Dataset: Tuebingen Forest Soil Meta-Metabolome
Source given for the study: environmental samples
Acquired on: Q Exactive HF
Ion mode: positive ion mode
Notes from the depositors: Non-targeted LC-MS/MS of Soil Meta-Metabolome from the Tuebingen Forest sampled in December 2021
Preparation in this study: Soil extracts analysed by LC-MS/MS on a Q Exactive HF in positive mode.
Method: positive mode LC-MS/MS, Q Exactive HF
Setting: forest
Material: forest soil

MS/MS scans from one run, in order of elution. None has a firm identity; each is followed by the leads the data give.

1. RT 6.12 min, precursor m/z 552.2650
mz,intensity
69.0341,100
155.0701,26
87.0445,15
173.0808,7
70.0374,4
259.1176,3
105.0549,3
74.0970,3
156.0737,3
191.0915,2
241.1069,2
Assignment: [M+NH4]+ of C24H38O13, probably CC(O)CC(=O)OC(C)CC(=O)OC(C)CC(=O)OC(C)CC(=O)OC(C)CC(=O)OC(C)CC(=O)O. Class: Carboxylic acids and derivatives.
Peak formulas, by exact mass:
- m/z 69.0341 C4H5O+
- m/z 87.0445 C4H7O2+
- m/z 155.0701 C8H11O3+
- m/z 173.0808 C8H13O4+
Candidates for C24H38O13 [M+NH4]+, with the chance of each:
- CC(O)CC(=O)OC(C)CC(=O)OC(C)CC(=O)OC(C)CC(=O)OC(C)CC(=O)OC(C)CC(=O)O: 0.79
- something else: 0.21

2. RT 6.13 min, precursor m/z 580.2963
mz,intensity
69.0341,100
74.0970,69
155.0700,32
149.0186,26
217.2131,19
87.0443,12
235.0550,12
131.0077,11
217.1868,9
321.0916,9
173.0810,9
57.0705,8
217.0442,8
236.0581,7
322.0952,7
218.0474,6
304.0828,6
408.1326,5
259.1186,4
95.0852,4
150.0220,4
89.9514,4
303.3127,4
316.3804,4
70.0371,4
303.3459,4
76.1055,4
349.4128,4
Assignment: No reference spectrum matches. No confident formula. Small ions: 173.0810 C8H13O4+, 155.0700 C8H11O3+, 87.0443 C4H7O2+.

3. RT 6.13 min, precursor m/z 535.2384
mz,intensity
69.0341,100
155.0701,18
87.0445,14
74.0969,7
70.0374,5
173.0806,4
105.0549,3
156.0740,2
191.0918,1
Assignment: [M+H]+ of C24H38O13, probably CC(O)CC(=O)OC(C)CC(=O)OC(C)CC(=O)OC(C)CC(=O)OC(C)CC(=O)OC(C)CC(=O)O.
Peak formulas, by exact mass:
- m/z 69.0341 C4H5O+
- m/z 87.0445 C4H7O2+
- m/z 155.0701 C8H11O3+
- m/z 173.0806 C8H13O4+
Candidates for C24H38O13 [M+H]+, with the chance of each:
- CC(O)CC(=O)OC(C)CC(=O)OC(C)CC(=O)OC(C)CC(=O)OC(C)CC(=O)OC(C)CC(=O)O: 0.74
- something else: 0.26

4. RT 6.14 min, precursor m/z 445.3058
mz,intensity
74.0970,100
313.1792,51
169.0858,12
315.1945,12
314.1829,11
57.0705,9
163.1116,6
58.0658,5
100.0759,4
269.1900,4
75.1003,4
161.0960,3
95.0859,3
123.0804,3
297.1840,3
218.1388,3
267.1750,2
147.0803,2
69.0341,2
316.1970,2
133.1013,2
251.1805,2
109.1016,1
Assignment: Ion formula probably C26H41N2O4+. Another ion of the same compound would help confirm this.
Peak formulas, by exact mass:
- m/z 57.0705 C4H9+
- m/z 58.0658 C3H8N+
- m/z 74.0970 C4H12N+
- m/z 100.0759 C5H10NO+
- m/z 163.1116 C11H15O+
- m/z 169.0858 C9H13O3+
- m/z 269.1900 C19H25O+ (C7H16N2O3 lost)
- m/z 313.1792 C20H25O3+ (C6H16N2O lost)

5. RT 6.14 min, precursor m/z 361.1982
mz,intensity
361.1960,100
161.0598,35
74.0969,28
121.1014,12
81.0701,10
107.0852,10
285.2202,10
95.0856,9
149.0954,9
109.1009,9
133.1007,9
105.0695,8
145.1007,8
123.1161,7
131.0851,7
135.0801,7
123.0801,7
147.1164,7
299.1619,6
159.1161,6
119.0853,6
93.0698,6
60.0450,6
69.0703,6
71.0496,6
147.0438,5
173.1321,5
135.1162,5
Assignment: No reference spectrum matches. No confident formula. Small ions: 135.0801 C9H11O+, 123.0801 C8H11O+, 119.0853 C9H11+, 109.1009 C8H13+, 107.0852 C8H11+, 105.0695 C8H9+, 95.0856 C7H11+, 93.0698 C7H9+, 81.0701 C6H9+, 74.0969 C4H12N+, 71.0496 C4H7O+, 69.0703 C5H9+.

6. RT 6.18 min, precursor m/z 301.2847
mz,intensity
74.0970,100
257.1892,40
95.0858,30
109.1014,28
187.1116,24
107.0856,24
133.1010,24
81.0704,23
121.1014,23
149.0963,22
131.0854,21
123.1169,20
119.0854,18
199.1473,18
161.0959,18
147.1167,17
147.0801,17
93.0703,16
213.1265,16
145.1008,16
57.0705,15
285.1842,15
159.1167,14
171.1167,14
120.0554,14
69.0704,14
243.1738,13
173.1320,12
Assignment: Ion formula probably C17H37N2O2+. A better scan would help confirm this.
Peak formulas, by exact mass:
- m/z 57.0705 C4H9+
- m/z 69.0704 C5H9+
- m/z 74.0970 C4H12N+
- m/z 81.0704 C6H9+
- m/z 93.0703 C7H9+
- m/z 95.0858 C7H11+
- m/z 107.0856 C8H11+ (C9H26N2O2 lost)
- m/z 109.1014 C8H13+ (C9H24N2O2 lost)
- m/z 119.0854 C9H11+ (C8H26N2O2 lost)
- m/z 123.1169 C9H15+ (C8H22N2O2 lost)
- m/z 149.0963 C10H13O+ (C7H24N2O lost)

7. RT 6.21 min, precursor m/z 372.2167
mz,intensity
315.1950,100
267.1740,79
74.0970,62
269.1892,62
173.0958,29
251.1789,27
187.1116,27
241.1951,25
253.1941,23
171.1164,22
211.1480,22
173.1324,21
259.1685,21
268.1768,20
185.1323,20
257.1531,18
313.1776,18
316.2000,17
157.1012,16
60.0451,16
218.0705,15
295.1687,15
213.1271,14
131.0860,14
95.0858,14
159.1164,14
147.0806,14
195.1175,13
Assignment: Ion formula probably C22H30NO4+.
Peak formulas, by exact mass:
- m/z 60.0451 C2H6NO+
- m/z 74.0970 C4H12N+
- m/z 95.0858 C7H11+
- m/z 147.0806 C10H11O+
- m/z 157.1012 C12H13+
- m/z 173.0958 C12H13O+ (C10H17NO3 lost)
- m/z 185.1323 C14H17+ (C8H13NO4 lost)
- m/z 187.1116 C13H15O+ (C9H15NO3 lost)
- m/z 195.1175 C15H15+ (C7H15NO4 lost)
- m/z 211.1480 C16H19+ (C6H11NO4 lost)
- m/z 213.1271 C15H17O+ (C7H13NO3 lost)
- m/z 241.1951 C18H25+ (C4H5NO4 lost)
- m/z 251.1789 C19H23+ (C3H7NO4 lost)
- m/z 257.1531 C17H21O2+ (C5H9NO2 lost)
- m/z 259.1685 C17H23O2+ (C5H7NO2 lost)
- m/z 267.1740 C19H23O+ (C3H7NO3 lost)
- m/z 269.1892 C19H25O+ (C3H5NO3 lost)
- m/z 295.1687 C20H23O2+ (C2H7NO2 lost)
- m/z 315.1950 C20H27O3+ (C2H3NO lost)

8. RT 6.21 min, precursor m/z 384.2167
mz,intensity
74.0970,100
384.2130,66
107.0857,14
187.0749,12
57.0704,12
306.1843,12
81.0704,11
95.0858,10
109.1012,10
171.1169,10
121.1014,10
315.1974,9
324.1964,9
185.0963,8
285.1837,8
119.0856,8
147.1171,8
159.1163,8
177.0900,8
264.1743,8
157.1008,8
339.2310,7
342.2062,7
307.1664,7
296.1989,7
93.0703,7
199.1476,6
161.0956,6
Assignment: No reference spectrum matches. No confident formula. Small ions: 157.1008 C12H13+, 119.0856 C9H11+, 109.1012 C8H13+, 107.0857 C8H11+, 95.0858 C7H11+, 93.0703 C7H9+.

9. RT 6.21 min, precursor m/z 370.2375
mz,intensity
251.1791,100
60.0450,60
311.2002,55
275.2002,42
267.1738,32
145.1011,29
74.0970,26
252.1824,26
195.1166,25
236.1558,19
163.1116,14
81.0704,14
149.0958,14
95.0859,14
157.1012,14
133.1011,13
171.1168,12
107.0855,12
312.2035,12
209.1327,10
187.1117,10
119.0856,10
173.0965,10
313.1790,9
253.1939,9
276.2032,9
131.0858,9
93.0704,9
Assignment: Ion formula probably C23H32NO3+.
Peak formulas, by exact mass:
- m/z 60.0450 C2H6NO+
- m/z 74.0970 C4H12N+
- m/z 81.0704 C6H9+
- m/z 93.0704 C7H9+
- m/z 95.0859 C7H11+
- m/z 107.0855 C8H11+
- m/z 119.0856 C9H11+
- m/z 149.0958 C10H13O+
- m/z 157.1012 C12H13+
- m/z 163.1116 C11H15O+
- m/z 173.0965 C12H13O+ (C11H19NO2 lost)
- m/z 187.1117 C13H15O+ (C10H17NO2 lost)
- m/z 195.1166 C15H15+ (C8H17NO3 lost)
- m/z 209.1327 C16H17+ (C7H15NO3 lost)
- m/z 236.1558 C18H20+•
- m/z 251.1791 C19H23+ (C4H9NO3 lost)
- m/z 267.1738 C19H23O+ (C4H9NO2 lost)
- m/z 275.2002 C18H27O2+ (C5H5NO lost)
- m/z 311.2002 C21H27O2+ (C2H5NO lost)
- m/z 313.1790 C20H25O3+ (C3H7N lost)

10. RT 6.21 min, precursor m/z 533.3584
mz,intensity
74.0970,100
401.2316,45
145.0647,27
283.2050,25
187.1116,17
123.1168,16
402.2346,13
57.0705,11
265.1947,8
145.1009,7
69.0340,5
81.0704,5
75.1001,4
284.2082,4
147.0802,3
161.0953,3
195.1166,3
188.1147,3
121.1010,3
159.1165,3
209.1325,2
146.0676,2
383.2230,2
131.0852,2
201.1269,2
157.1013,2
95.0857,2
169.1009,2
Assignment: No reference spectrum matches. No confident formula. Small ions: 123.1168 C9H15+, 81.0704 C6H9+.

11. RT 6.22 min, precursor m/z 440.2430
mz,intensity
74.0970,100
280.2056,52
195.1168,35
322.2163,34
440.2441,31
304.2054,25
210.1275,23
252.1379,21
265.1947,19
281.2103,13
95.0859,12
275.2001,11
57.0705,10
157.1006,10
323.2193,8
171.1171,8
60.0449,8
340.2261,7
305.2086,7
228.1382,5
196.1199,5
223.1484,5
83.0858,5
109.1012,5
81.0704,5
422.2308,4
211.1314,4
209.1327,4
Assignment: Ion formula probably C26H34NO5+. Another ion of the same compound would help confirm this.
Peak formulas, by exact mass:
- m/z 57.0705 C4H9+
- m/z 60.0449 C2H6NO+
- m/z 74.0970 C4H12N+
- m/z 81.0704 C6H9+
- m/z 83.0858 C6H11+
- m/z 95.0859 C7H11+
- m/z 109.1012 C8H13+
- m/z 157.1006 C12H13+
- m/z 195.1168 C15H15+
- m/z 209.1327 C16H17+
- m/z 210.1275 C15H16N+
- m/z 223.1484 C17H19+
- m/z 228.1382 C15H18NO+
- m/z 252.1379 C17H18NO+ (C9H16O4 lost)
- m/z 265.1947 C20H25+ (C6H9NO5 lost)
- m/z 275.2001 C18H27O2+ (C8H7NO3 lost)
- m/z 280.2056 C20H26N+ (C6H8O5 lost)
- m/z 304.2054 C22H26N+ (C4H8O5 lost)
- m/z 322.2163 C22H28NO+ (C4H6O4 lost)
- m/z 440.2441 C26H34NO5+ (precursor)

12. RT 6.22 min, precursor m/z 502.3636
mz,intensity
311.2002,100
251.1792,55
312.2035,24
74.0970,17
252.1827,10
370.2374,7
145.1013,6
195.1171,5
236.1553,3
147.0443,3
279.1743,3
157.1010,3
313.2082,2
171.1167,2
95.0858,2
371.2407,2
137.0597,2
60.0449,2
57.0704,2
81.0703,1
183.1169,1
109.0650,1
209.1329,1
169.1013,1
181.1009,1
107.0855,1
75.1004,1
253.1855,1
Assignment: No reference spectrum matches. Formula candidates: C29H48N3O4+ (score 0.42, explains 67%).

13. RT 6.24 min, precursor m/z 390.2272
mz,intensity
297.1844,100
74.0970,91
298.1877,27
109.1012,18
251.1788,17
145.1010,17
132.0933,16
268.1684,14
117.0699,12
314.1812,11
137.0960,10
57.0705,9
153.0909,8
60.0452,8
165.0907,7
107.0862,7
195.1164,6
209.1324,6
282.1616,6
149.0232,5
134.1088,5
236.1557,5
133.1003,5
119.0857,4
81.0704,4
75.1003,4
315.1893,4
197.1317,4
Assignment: Ion formula probably C22H32NO5+.
Peak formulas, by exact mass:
- m/z 57.0705 C4H9+
- m/z 60.0452 C2H6NO+
- m/z 74.0970 C4H12N+
- m/z 107.0862 C8H11+
- m/z 109.1012 C8H13+
- m/z 117.0699 C9H9+
- m/z 119.0857 C9H11+
- m/z 132.0933 C10H12+•
- m/z 137.0960 C9H13O+
- m/z 149.0232 C8H5O3+
- m/z 153.0909 C9H13O2+
- m/z 165.0907 C10H13O2+
- m/z 195.1164 C15H15+ (C7H17NO5 lost)
- m/z 209.1324 C16H17+ (C6H15NO5 lost)
- m/z 251.1788 C19H23+ (C3H9NO5 lost)
- m/z 297.1844 C20H25O2+ (C2H7NO3 lost)

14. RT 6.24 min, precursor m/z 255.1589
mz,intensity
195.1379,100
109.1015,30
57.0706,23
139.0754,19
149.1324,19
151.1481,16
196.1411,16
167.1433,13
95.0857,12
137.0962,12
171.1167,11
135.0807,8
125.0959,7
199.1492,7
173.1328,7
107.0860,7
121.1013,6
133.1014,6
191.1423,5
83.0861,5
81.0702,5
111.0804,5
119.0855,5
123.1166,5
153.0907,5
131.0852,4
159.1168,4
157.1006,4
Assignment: Ion C14H23O4+, likely [M+H]+ of C14H22O4; structure open.
Peak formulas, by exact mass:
- m/z 57.0706 C4H9+ (C10H14O4 lost)
- m/z 81.0702 C6H9+ (C8H14O4 lost)
- m/z 83.0861 C6H11+ (C8H12O4 lost)
- m/z 95.0857 C7H11+ (C7H12O4 lost)
- m/z 107.0860 C8H11+ (C6H12O4 lost)
- m/z 109.1015 C8H13+ (C6H10O4 lost)
- m/z 111.0804 C7H11O+ (C7H12O3 lost)
- m/z 119.0855 C9H11+ (C5H12O4 lost)
- m/z 123.1166 C9H15+ (C5H8O4 lost)
- m/z 125.0959 C8H13O+ (C6H10O3 lost)
- m/z 135.0807 C9H11O+ (C5H12O3 lost)
- m/z 137.0962 C9H13O+ (C5H10O3 lost)
- m/z 139.0754 C8H11O2+ (C6H12O2 lost)
- m/z 149.1324 C11H17+ (C3H6O4 lost)
- m/z 151.1481 C11H19+ (C3H4O4 lost)
- m/z 153.0907 C9H13O2+ (C5H10O2 lost)
- m/z 157.1006 C12H13+ (C2H10O4 lost)
- m/z 167.1433 C11H19O+ (C3H4O3 lost)
- m/z 191.1423 C13H19O+ (CH2O2 + H2O lost)
- m/z 195.1379 C12H19O2+ (C2H4O2 lost)

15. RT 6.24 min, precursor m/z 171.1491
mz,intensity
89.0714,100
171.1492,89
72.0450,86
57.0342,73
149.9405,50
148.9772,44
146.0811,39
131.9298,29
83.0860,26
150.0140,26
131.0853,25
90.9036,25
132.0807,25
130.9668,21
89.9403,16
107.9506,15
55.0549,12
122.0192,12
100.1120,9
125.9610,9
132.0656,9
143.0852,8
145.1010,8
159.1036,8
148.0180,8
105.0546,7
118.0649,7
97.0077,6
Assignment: Ion C9H19N2O+, likely [M+H]+ of C9H18N2O; structure open.

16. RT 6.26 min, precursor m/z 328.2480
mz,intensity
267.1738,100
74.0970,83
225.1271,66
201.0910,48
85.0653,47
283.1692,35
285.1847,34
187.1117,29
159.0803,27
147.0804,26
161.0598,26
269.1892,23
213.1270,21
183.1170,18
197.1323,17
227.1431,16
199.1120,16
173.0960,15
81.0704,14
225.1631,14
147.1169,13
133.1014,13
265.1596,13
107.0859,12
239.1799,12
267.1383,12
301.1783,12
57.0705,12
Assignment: Ion formula probably C18H34NO4+. Much of the strong signal is not assigned to this ion.

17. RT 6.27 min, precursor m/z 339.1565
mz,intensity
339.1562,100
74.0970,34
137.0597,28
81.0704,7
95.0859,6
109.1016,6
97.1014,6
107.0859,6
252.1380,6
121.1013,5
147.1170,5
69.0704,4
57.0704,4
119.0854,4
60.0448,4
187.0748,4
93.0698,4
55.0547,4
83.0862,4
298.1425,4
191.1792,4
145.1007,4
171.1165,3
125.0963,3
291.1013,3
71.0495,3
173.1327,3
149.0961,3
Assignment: Ion C19H24NaO4+, likely [M+Na]+ of C19H24O4; structure open. A better scan would help confirm this.
Peak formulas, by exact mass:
- m/z 55.0547 C4H7+
- m/z 57.0704 C4H9+
- m/z 69.0704 C5H9+
- m/z 71.0495 C4H7O+
- m/z 81.0704 C6H9+
- m/z 83.0862 C6H11+
- m/z 93.0698 C7H9+
- m/z 95.0859 C7H11+
- m/z 97.1014 C7H13+
- m/z 107.0859 C8H11+
- m/z 109.1016 C8H13+
- m/z 119.0854 C9H11+
- m/z 125.0963 C8H13O+
- m/z 137.0597 C8H9O2+
- m/z 149.0961 C10H13O+ (C9H11NaO3 lost)
- m/z 187.0748 C12H11O2+ (C7H13NaO2 lost)
- m/z 339.1562 C19H24NaO4+ (precursor)

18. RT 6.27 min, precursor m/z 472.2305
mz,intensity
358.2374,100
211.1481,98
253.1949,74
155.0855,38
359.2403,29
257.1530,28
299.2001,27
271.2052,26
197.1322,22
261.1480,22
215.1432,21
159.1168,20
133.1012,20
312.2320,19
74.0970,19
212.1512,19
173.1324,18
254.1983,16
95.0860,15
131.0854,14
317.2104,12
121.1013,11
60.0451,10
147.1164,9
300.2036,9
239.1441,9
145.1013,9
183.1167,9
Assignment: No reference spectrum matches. No confident formula. Small ions: 155.0855 C12H11+, 95.0860 C7H11+.

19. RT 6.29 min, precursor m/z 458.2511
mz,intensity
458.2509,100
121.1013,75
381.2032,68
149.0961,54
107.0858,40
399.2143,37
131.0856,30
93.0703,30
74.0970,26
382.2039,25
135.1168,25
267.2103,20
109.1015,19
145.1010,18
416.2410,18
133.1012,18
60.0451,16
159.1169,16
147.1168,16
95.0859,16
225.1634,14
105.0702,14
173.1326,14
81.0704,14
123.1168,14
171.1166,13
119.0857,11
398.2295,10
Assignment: Ion formula probably C24H37NNaO6+. Another ion of the same compound would help confirm this.
Peak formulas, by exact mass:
- m/z 60.0451 C2H6NO+
- m/z 74.0970 C4H12N+
- m/z 81.0704 C6H9+
- m/z 93.0703 C7H9+
- m/z 95.0859 C7H11+
- m/z 105.0702 C8H9+
- m/z 107.0858 C8H11+
- m/z 109.1015 C8H13+
- m/z 119.0857 C9H11+
- m/z 123.1168 C9H15+
- m/z 149.0961 C10H13O+
- m/z 225.1634 C17H21+
- m/z 267.2103 C20H27+ (C4H10NNaO6 lost)
- m/z 381.2032 C22H30NaO4+ (C2H7NO2 lost)
- m/z 398.2295 C22H33NNaO4+ (C2H4O2 lost)
- m/z 399.2143 C22H32NaO5+ (C2H5NO lost)
- m/z 416.2410 C22H35NNaO5+ (C2H2O lost)
- m/z 458.2509 C24H37NNaO6+ (precursor)
